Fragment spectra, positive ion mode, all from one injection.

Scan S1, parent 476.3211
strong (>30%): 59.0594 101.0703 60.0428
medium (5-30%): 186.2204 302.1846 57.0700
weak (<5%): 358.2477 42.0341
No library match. No confident formula. tR 2.9 min.

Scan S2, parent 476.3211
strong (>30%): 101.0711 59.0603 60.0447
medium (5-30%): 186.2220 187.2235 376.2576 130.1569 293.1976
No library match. No confident formula. tR 3.0 min.

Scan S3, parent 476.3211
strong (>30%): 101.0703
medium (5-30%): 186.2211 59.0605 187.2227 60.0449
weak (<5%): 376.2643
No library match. No confident formula. tR 3.0 min.

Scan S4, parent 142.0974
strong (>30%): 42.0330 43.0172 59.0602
C6H12N3O+; most likely C6H11N3O as [M+H]+. No structure assigned. tR 3.1 min.
Peaks: 42.0330 = C2H4N+ (C4H8N2O lost) | 43.0172 = C2H3O+ (C4H9N3 lost) | 59.0602 = C2H7N2+ (C4H5NO lost)

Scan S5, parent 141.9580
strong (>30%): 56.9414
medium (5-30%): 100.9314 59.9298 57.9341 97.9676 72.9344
Likely inorganic or metal-containing ion. tR 3.2 min.

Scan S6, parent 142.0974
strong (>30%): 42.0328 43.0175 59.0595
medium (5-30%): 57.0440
C6H12N3O+; most likely C6H11N3O as [M+H]+. No structure assigned. tR 2.9 min.
Peaks: 42.0328 = C2H4N+ (C4H8N2O lost) | 43.0175 = C2H3O+ (C4H9N3 lost) | 57.0440 = C2H5N2+ (C4H7NO lost) | 59.0595 = C2H7N2+ (C4H5NO lost)

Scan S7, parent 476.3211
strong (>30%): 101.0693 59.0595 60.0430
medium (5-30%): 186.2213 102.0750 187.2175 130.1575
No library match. No confident formula. tR 3.1 min.

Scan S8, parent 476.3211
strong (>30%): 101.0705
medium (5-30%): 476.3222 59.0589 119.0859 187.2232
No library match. No confident formula. tR 3.1 min.

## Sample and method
Species: Penicillium atrosanguineum
Acquired on: 6545 Q-TOF LC/MS
Study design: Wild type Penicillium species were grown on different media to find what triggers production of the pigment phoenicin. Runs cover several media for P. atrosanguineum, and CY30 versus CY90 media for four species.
Time: 11 days
Strain: 34669
Extract: methanol 1:1
Genotype: wild type
Medium: MEA
Data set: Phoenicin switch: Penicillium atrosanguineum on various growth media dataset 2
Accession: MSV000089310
